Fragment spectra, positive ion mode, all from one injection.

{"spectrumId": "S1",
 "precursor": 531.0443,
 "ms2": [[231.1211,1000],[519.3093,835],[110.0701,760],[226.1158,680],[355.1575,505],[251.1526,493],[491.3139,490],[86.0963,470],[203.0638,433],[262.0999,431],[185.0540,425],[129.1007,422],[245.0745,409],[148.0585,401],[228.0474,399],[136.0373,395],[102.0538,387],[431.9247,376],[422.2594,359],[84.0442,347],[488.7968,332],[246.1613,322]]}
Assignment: Fragments with one fitting formula: 86.0963 C5H12N+, 84.0442 C4H6NO+. Possible markers: 86.0963 (leucine or isoleucine immonium), 84.0442 (glutamate or glutamine fragment). Formula: undetermined. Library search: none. It comes off at 167 s.

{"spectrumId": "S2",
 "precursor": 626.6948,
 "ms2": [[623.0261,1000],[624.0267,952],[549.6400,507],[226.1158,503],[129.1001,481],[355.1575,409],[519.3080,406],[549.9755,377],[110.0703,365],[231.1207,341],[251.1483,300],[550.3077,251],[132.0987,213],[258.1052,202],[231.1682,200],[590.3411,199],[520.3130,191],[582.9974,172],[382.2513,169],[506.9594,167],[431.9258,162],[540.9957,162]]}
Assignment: Formula: undetermined. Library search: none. It comes off at 168 s.

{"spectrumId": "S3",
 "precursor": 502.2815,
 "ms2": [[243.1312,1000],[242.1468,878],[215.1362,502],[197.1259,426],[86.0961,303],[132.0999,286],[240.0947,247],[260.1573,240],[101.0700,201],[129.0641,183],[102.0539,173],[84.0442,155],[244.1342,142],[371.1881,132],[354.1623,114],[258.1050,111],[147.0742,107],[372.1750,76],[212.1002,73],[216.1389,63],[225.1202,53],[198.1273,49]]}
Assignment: Fragments with one fitting formula: 86.0961 C5H12N+, 84.0442 C4H6NO+. Possible markers: 86.0961 (leucine or isoleucine immonium), 84.0442 (glutamate or glutamine fragment). Formula: undetermined. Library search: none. It comes off at 170 s.

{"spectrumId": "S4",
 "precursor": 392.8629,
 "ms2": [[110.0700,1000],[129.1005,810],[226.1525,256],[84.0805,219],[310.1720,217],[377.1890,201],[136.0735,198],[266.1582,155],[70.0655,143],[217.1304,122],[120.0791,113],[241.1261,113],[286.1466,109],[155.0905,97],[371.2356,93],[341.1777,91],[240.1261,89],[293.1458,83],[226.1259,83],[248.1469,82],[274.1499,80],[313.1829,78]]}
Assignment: Fragments with one fitting formula: 84.0805 C5H10N+, 70.0655 C4H8N+. Possible markers: 84.0805 (lysine or pipecolate immonium). Formula: undetermined. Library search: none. It comes off at 172 s.

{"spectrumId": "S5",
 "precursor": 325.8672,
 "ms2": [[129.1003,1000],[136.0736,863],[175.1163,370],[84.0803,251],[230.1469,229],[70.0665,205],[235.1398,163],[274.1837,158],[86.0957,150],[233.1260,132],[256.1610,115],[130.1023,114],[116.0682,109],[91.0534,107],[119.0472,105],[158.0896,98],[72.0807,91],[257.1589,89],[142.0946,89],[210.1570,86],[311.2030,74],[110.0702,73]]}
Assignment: Fragments with one fitting formula: 86.0957 C5H12N+, 84.0803 C5H10N+, 72.0807 C4H10N+. Possible markers: 84.0803 (lysine or pipecolate immonium). Formula: undetermined. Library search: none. It comes off at 172 s.

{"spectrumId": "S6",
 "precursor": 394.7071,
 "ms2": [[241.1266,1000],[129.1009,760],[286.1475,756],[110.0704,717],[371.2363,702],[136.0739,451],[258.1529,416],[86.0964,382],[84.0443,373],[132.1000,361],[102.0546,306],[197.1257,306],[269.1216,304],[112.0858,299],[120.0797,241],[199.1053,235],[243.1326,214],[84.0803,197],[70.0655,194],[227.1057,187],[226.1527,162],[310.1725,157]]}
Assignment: Fragments with one fitting formula: 102.0546 C4H8NO2+, 86.0964 C5H12N+, 84.0803 C5H10N+, 84.0443 C4H6NO+, 70.0655 C4H8N+. Possible markers: 86.0964 (leucine or isoleucine immonium), 84.0803 (lysine or pipecolate immonium), 84.0443 (glutamate or glutamine fragment). Formula: undetermined. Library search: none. It comes off at 174 s.

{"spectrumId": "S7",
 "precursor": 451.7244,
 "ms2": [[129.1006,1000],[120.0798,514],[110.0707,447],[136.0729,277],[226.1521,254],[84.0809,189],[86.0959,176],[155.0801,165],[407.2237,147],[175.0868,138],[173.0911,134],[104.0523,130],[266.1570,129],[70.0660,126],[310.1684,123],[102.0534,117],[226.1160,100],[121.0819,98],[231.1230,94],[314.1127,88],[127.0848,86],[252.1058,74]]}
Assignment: Fragments with one fitting formula: 110.0707 C5H8N3+, 86.0959 C5H12N+, 84.0809 C5H10N+. Possible markers: 110.0707 (histidine immonium), 86.0959 (leucine or isoleucine immonium), 84.0809 (lysine or pipecolate immonium). Formula: undetermined. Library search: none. It comes off at 174 s.

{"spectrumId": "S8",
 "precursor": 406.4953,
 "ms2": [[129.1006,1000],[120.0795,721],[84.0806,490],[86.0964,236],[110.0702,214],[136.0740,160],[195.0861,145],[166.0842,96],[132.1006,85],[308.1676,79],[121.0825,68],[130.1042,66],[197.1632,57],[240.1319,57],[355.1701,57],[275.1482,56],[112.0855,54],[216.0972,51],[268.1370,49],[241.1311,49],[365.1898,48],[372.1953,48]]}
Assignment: Fragments with one fitting formula: 86.0964 C5H12N+, 84.0806 C5H10N+. Possible markers: 86.0964 (leucine or isoleucine immonium), 84.0806 (lysine or pipecolate immonium). Formula: undetermined. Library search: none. It comes off at 175 s.

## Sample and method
Organism: Mus musculus
Mass spectrometer: impact
Method: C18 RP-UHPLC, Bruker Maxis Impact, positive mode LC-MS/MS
